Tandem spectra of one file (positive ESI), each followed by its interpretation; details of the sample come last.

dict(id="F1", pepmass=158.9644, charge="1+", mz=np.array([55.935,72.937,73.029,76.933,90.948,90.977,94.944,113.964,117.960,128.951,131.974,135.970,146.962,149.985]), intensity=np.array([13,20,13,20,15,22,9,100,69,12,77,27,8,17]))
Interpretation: Likely inorganic or metal-containing ion. Estimated probability 0.80. Retention time: 465 s.

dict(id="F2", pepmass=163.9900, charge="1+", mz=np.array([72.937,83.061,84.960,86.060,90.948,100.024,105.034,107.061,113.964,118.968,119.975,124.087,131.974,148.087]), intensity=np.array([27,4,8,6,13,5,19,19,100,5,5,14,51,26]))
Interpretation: Likely inorganic or metal-containing ion. Estimated probability 0.80. Retention time: 467 s.

dict(id="F3", pepmass=194.1176, charge="1+", mz=np.array([58.066,68.943,107.049,111.968,112.967,125.964,129.979,135.044,136.048,136.087,138.066,147.967,188.925,194.118]), intensity=np.array([15,3,2,6,3,2,3,52,5,2,3,2,4,100]), label=["C3H8N+","","C7H7O+","","","","","C8H7O2+","","","","","","precursor"])
Interpretation: Ion C11H16NO2+, likely [M+H]+ of C11H15NO2; structure open. This scan alone may not settle the call. Estimated probability 0.82. Retention time: 465 s.

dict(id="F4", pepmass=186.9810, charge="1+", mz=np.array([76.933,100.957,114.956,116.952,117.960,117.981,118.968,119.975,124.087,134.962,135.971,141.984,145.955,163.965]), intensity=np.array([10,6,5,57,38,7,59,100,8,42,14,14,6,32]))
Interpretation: Likely inorganic or metal-containing ion. Estimated probability 0.80. Retention time: 466 s.

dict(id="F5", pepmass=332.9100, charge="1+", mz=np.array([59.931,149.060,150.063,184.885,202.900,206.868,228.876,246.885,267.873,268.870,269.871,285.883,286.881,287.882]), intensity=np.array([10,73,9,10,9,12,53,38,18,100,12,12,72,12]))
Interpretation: Likely inorganic or metal-containing ion. Estimated probability 0.80. Retention time: 466 s.

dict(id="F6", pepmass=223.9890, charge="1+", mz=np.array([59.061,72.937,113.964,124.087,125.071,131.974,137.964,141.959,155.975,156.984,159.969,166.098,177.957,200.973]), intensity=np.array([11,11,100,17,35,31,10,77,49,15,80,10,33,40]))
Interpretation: Likely inorganic or metal-containing ion. Estimated probability 0.80. Retention time: 464 s.

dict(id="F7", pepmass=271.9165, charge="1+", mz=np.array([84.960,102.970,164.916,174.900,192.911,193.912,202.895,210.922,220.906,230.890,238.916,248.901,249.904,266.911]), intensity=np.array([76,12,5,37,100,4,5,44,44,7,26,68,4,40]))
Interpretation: Likely inorganic or metal-containing ion. Estimated probability 0.80. Retention time: 467 s.

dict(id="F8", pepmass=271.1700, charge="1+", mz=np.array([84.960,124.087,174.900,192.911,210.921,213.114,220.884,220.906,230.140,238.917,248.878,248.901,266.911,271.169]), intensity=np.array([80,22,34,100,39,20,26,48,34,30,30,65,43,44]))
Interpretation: Ion formula probably C18H23O2+. This spectrum alone may not be enough to confirm it. Some main peaks are unassigned, so the spectrum may be mixed. Retention time: 465 s.

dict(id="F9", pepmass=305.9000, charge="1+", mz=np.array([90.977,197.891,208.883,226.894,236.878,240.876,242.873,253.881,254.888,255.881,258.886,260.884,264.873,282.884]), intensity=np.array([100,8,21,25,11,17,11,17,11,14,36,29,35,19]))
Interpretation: Likely inorganic or metal-containing ion. Estimated probability 0.80. Retention time: 466 s.

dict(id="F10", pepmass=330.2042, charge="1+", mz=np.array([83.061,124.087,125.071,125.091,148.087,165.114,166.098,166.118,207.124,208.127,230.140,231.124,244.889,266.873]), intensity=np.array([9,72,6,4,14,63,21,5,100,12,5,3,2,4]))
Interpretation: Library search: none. No formula scored well. By mass alone: 166.098 C8H12N3O+, 165.114 C8H13N4+, 125.071 C6H9N2O+, 124.087 C6H10N3+, 83.061 C4H7N2+. Retention time: 463 s.

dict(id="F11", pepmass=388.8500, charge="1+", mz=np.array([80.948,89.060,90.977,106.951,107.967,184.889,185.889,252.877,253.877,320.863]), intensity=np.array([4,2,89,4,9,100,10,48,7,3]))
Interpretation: Likely inorganic or metal-containing ion. Estimated probability 0.80. Retention time: 464 s.

dict(id="F12", pepmass=261.1313, charge="1+", mz=np.array([58.066,67.055,73.029,82.945,85.065,87.044,90.977,101.060,107.967,124.087,138.103,200.129,202.109,261.131]), intensity=np.array([2,2,8,6,11,39,8,3,2,6,7,13,4,100]), label=["","C5H7+","C3H5O2+","","C5H9O+","C4H7O2+","","C5H9O2+","","","","","","precursor"])
Interpretation: Likely pentaethylene glycol, OCCOCCOCCOCCOCCO (C10H22O6, [M+Na]+). Likely class: Organooxygen compounds. Another ion of the same compound would help confirm this. Estimated probability 0.82. Retention time: 461 s.

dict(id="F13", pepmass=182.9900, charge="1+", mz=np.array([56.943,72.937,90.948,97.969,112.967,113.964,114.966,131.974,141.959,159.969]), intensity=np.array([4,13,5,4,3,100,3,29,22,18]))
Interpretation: Likely inorganic or metal-containing ion. Estimated probability 0.80. Retention time: 465 s.

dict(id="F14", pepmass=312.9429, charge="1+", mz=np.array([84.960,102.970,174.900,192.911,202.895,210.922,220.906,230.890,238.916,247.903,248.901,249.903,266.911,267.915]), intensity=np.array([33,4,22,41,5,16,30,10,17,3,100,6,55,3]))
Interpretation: Likely inorganic or metal-containing ion. Estimated probability 0.80. Retention time: 468 s.

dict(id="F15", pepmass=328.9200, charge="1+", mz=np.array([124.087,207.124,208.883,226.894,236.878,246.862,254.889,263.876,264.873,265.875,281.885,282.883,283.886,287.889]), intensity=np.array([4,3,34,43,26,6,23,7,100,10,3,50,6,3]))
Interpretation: Likely inorganic or metal-containing ion. Estimated probability 0.80. Retention time: 467 s.

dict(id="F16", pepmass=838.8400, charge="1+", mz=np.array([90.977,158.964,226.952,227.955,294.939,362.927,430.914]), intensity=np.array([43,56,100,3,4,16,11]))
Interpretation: Likely salt cluster ion: C12O12F18Na7+. This scan alone may not settle the call. Estimated probability 0.80. Retention time: 462 s.

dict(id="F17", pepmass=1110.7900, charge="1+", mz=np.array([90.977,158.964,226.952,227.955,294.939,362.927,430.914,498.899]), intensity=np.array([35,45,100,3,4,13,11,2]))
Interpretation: Likely salt cluster ion: C16H12O28F6Na15+. Estimated probability 0.89. Retention time: 462 s.

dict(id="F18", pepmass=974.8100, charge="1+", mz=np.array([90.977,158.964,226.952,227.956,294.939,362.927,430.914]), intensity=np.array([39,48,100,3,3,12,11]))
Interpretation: Likely salt cluster ion: C14H10O24F6Na13+. Estimated probability 0.88. Retention time: 462 s.

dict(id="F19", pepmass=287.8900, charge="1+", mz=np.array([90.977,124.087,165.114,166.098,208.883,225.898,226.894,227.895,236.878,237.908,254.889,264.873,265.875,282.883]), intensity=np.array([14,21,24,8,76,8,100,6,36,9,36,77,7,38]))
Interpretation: Likely inorganic or metal-containing ion. Estimated probability 0.80. Retention time: 467 s.

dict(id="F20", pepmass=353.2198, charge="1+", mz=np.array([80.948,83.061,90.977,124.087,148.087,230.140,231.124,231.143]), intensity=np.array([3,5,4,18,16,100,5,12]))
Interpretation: Likely magnesium adduct ion: MgC13H35N3O4S+. This scan alone may not settle the call. Estimated probability 0.69. Retention time: 464 s.

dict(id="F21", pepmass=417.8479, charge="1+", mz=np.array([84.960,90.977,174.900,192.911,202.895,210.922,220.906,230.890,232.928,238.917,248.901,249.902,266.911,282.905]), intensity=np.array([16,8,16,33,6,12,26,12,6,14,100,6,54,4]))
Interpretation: Likely inorganic or metal-containing ion. Estimated probability 0.80. Retention time: 468 s.

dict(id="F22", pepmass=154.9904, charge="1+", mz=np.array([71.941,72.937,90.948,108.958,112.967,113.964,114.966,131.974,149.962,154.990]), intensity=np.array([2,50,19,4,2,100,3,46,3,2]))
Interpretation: Likely inorganic or metal-containing ion. Estimated probability 0.80. Retention time: 466 s.

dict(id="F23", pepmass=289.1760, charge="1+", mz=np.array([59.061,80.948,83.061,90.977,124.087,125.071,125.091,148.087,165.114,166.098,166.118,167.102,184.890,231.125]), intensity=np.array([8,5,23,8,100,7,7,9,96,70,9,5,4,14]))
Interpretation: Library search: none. No formula scored well. By mass alone: 166.098 C8H12N3O+, 165.114 C8H13N4+, 148.087 C8H10N3+, 125.071 C6H9N2O+, 124.087 C6H10N3+, 83.061 C4H7N2+, 59.061 C2H7N2+. Retention time: 464 s.

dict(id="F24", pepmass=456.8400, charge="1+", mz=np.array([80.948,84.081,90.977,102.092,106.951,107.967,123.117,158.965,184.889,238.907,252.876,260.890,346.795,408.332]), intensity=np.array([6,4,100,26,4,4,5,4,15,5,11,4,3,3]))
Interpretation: Likely inorganic or metal-containing ion. Estimated probability 0.80. Retention time: 464 s.

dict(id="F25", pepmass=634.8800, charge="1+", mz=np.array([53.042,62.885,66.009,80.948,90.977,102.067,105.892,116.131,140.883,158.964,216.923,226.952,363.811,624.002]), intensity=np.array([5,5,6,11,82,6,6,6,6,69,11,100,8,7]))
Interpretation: Likely inorganic or metal-containing ion. Estimated probability 0.80. Retention time: 464 s.

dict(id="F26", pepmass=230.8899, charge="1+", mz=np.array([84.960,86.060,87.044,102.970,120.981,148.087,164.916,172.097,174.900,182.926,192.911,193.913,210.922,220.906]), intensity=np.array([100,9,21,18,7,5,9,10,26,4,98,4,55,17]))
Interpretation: Likely inorganic or metal-containing ion. Estimated probability 0.80. Retention time: 468 s.

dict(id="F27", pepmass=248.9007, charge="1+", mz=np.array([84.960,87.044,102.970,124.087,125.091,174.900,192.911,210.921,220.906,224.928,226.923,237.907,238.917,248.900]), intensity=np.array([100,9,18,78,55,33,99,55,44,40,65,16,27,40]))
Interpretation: Likely inorganic or metal-containing ion. Estimated probability 0.80. Retention time: 468 s.

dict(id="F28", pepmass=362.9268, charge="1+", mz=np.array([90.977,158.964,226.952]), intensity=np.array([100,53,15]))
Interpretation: Likely salt cluster ion: C5H5O10Na6+. Estimated probability 0.94. Retention time: 462 s.

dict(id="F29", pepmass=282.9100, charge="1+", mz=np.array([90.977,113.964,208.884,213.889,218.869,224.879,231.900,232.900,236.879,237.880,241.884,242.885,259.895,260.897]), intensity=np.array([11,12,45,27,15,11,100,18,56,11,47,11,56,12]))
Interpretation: Likely inorganic or metal-containing ion. Estimated probability 0.80. Retention time: 465 s.

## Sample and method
Source: Homo sapiens
Acquired on: Q Exactive
Study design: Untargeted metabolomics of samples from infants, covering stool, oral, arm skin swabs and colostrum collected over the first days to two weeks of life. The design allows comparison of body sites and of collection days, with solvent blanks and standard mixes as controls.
Extract: ethanol-water (9:1)
Material: arm skin swab
Method: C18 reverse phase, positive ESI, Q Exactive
Time: day 2
Keywords: SEED, untargeted metabolomics, fecal
Accession: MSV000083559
